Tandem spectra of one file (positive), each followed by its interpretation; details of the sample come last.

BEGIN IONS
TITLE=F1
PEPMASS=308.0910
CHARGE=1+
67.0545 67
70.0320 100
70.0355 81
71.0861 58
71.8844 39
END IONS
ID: Tentative composition C16H15NNaO4+. Another ion of the same compound would help confirm this. Retention time: 5.9 min.

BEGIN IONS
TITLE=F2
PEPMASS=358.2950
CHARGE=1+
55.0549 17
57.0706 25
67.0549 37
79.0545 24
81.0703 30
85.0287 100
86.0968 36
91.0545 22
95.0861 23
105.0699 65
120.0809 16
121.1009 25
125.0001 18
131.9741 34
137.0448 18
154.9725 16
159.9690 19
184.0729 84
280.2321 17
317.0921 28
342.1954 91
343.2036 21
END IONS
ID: Fragments with one fitting formula: 120.0809 C8H10N+, 105.0699 C8H9+, 95.0861 C7H11+, 91.0545 C7H7+, 86.0968 C5H12N+, 85.0287 C4H5O2+, 81.0703 C6H9+, 79.0545 C6H7+, 67.0549 C5H7+, 57.0706 C4H9+, 55.0549 C4H7+. Formula: undetermined. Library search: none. Retention time: 5.9 min.

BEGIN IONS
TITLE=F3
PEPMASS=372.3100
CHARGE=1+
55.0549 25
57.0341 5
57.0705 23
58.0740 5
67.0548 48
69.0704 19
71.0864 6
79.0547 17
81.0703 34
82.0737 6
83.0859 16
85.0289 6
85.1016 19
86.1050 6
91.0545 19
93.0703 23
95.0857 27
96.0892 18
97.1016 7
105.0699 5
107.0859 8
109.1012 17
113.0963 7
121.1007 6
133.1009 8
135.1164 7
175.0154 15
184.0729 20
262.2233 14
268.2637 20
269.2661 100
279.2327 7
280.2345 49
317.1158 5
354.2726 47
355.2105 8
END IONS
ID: Tentative composition C21H42NO4+. A better scan would help confirm this. Confidence 0.84. Retention time: 5.9 min.
Fragment ions: m/z 279.2327 C18H31O2+ | m/z 268.2637 C17H34NO+ | m/z 135.1164 C10H15+ | m/z 133.1009 C10H13+ | m/z 121.1007 C9H13+ | m/z 113.0963 C7H13O+ | m/z 109.1012 C8H13+ | m/z 107.0859 C8H11+ | m/z 105.0699 C8H9+ | m/z 97.1016 C7H13+ | m/z 95.0857 C7H11+ | m/z 93.0703 C7H9+ | m/z 91.0545 C7H7+ | m/z 85.1016 C6H13+ | m/z 85.0289 C4H5O2+ | m/z 83.0859 C6H11+ | m/z 81.0703 C6H9+ | m/z 79.0547 C6H7+ | m/z 71.0864 C5H11+ | m/z 69.0704 C5H9+ | m/z 67.0548 C5H7+ | m/z 57.0705 C4H9+ | m/z 57.0341 C3H5O+ | m/z 55.0549 C4H7+

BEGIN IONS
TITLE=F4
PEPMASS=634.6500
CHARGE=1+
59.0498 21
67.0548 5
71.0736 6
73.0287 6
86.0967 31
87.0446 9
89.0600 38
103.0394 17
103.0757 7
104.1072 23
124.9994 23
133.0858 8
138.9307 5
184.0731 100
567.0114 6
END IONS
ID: Fragments with one fitting formula: 104.1072 C5H14NO+, 103.0394 C4H7O3+, 89.0600 C4H9O2+, 87.0446 C4H7O2+, 86.0967 C5H12N+, 73.0287 C3H5O2+, 67.0548 C5H7+, 59.0498 C3H7O+. Formula: undetermined. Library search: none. Retention time: 5.9 min.

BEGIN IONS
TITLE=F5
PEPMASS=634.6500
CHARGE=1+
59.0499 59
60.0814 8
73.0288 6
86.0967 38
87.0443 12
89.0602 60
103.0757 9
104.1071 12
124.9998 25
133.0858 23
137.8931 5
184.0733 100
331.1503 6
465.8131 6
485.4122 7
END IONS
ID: Fragments with one fitting formula: 104.1071 C5H14NO+, 89.0602 C4H9O2+, 87.0443 C4H7O2+, 86.0967 C5H12N+, 73.0288 C3H5O2+, 60.0814 C3H10N+, 59.0499 C3H7O+. Formula: undetermined. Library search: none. Retention time: 5.9 min.

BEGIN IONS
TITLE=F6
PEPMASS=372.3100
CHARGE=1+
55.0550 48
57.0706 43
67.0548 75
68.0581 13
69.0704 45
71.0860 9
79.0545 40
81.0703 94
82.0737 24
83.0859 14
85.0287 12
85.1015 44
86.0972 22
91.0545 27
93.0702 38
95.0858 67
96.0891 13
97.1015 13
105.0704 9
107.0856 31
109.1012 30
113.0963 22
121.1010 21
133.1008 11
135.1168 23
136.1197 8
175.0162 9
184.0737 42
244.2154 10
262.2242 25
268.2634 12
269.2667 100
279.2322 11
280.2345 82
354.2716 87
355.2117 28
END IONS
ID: Fragments with one fitting formula: 109.1012 C8H13+, 107.0856 C8H11+, 105.0704 C8H9+, 97.1015 C7H13+, 95.0858 C7H11+, 93.0702 C7H9+, 91.0545 C7H7+, 86.0972 C5H12N+, 85.1015 C6H13+, 85.0287 C4H5O2+, 83.0859 C6H11+, 81.0703 C6H9+, 79.0545 C6H7+, 71.0860 C5H11+, 69.0704 C5H9+, 67.0548 C5H7+, 57.0706 C4H9+, 55.0550 C4H7+. Formula: undetermined. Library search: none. Retention time: 5.9 min.

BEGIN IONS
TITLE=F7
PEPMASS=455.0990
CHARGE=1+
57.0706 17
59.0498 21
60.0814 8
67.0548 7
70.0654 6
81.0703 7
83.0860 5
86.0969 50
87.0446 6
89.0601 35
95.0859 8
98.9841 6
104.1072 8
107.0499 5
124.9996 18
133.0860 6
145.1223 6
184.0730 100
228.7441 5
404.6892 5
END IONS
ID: Fragments with one fitting formula: 104.1072 C5H14NO+, 95.0859 C7H11+, 89.0601 C4H9O2+, 87.0446 C4H7O2+, 86.0969 C5H12N+, 83.0860 C6H11+, 81.0703 C6H9+, 70.0654 C4H8N+, 67.0548 C5H7+, 60.0814 C3H10N+, 59.0498 C3H7O+, 57.0706 C4H9+. Formula: undetermined. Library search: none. Retention time: 5.9 min.

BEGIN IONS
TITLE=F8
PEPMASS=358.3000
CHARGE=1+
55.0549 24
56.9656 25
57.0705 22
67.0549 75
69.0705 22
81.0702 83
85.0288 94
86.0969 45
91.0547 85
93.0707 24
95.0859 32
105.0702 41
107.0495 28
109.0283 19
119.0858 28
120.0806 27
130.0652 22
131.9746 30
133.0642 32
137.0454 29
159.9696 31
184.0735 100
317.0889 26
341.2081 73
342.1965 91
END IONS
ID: Fragments with one fitting formula: 119.0858 C9H11+, 105.0702 C8H9+, 95.0859 C7H11+, 93.0707 C7H9+, 91.0547 C7H7+, 86.0969 C5H12N+, 85.0288 C4H5O2+, 81.0702 C6H9+, 69.0705 C5H9+, 67.0549 C5H7+, 57.0705 C4H9+, 55.0549 C4H7+. Formula: undetermined. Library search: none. Retention time: 5.9 min.

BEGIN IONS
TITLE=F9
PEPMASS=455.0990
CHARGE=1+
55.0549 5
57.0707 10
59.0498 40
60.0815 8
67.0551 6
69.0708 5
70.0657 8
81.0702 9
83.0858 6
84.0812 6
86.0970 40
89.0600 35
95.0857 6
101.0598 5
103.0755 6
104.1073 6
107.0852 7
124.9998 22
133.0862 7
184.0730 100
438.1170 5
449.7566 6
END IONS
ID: Fragments with one fitting formula: 104.1073 C5H14NO+, 95.0857 C7H11+, 89.0600 C4H9O2+, 86.0970 C5H12N+, 84.0812 C5H10N+, 83.0858 C6H11+, 81.0702 C6H9+, 70.0657 C4H8N+, 69.0708 C5H9+, 67.0551 C5H7+, 60.0815 C3H10N+, 59.0498 C3H7O+, 57.0707 C4H9+, 55.0549 C4H7+. Formula: undetermined. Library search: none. Retention time: 5.9 min.

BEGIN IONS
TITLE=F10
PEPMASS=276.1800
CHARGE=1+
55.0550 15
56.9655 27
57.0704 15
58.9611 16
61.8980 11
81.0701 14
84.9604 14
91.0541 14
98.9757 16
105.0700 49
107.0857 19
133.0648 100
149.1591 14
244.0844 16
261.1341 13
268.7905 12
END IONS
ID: Tentative composition C13H26NO5+. A better scan would help confirm this. Confidence 0.80. Retention time: 5.9 min.
Fragment ions: m/z 133.0648 C9H9O+ | m/z 107.0857 C8H11+ | m/z 105.0700 C8H9+ | m/z 91.0541 C7H7+ | m/z 81.0701 C6H9+ | m/z 57.0704 C4H9+ | m/z 55.0550 C4H7+

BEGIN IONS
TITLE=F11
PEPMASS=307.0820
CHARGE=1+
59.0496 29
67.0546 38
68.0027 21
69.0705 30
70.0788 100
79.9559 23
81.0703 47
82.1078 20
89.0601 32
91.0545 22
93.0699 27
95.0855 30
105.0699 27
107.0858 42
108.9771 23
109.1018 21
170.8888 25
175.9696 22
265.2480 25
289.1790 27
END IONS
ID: Tentative composition C16H11N4O3+. The call may need more than this one scan. Retention time: 5.9 min.

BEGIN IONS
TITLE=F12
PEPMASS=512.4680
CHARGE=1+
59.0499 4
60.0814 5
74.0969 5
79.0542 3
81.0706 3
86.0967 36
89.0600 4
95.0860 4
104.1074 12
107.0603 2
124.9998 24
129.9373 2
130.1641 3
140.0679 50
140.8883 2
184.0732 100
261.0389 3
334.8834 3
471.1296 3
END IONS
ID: Fragments with one fitting formula: 104.1074 C5H14NO+, 86.0967 C5H12N+, 60.0814 C3H10N+. Formula: undetermined. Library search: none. Retention time: 5.9 min.

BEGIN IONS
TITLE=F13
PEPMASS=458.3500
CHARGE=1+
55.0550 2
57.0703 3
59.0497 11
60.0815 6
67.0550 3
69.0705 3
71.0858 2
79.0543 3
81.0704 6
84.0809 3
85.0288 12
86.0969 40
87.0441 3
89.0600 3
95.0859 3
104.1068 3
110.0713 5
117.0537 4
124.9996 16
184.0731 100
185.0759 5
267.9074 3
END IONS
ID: Fragments with one fitting formula: 86.0969 C5H12N+, 85.0288 C4H5O2+, 81.0704 C6H9+, 60.0815 C3H10N+, 59.0497 C3H7O+. Formula: undetermined. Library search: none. Retention time: 5.9 min.

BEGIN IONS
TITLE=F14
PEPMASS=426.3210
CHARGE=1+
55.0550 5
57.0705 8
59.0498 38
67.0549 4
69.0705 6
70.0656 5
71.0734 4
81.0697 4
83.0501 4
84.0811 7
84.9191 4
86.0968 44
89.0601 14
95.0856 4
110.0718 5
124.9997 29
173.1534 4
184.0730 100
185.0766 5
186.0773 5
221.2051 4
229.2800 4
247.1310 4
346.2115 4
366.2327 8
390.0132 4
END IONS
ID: Fragments with one fitting formula: 89.0601 C4H9O2+, 86.0968 C5H12N+, 84.0811 C5H10N+, 70.0656 C4H8N+, 69.0705 C5H9+, 59.0498 C3H7O+, 57.0705 C4H9+, 55.0550 C4H7+. Formula: undetermined. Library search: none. Retention time: 5.9 min.

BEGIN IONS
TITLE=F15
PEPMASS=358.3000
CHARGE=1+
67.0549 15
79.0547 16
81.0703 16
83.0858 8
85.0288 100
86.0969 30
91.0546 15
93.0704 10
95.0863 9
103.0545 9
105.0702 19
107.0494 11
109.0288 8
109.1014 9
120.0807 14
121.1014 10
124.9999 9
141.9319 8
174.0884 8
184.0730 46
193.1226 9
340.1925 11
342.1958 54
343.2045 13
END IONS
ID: Fragments with one fitting formula: 121.1014 C9H13+, 109.1014 C8H13+, 105.0702 C8H9+, 103.0545 C8H7+, 95.0863 C7H11+, 93.0704 C7H9+, 91.0546 C7H7+, 86.0969 C5H12N+, 85.0288 C4H5O2+, 83.0858 C6H11+, 81.0703 C6H9+, 79.0547 C6H7+, 67.0549 C5H7+. Formula: undetermined. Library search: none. Retention time: 5.9 min.

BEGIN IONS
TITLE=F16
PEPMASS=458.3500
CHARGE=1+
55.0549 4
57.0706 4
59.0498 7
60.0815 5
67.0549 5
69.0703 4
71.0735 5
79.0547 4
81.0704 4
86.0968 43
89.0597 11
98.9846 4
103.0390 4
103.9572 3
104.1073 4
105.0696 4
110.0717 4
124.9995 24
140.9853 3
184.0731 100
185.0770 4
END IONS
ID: Fragments with one fitting formula: 89.0597 C4H9O2+, 86.0968 C5H12N+, 67.0549 C5H7+, 60.0815 C3H10N+, 59.0498 C3H7O+. Formula: undetermined. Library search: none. Retention time: 5.9 min.

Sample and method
Sample origin: Papio
MS platform: Q Exactive
Preparation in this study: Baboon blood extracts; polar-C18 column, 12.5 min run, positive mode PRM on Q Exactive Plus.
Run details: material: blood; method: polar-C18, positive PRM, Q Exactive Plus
Title: Massive UTEP BB Pos PRM 04192019
